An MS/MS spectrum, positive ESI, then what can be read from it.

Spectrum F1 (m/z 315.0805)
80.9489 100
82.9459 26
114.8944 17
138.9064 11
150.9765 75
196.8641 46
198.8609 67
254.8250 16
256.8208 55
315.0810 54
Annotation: Tentative composition C10H16N2NaO8+. This ion alone may not settle the call. Much of the strong signal is not assigned to this ion. It comes off at 0.3 min.

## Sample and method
Species named by the depositors: Homo sapiens
Title: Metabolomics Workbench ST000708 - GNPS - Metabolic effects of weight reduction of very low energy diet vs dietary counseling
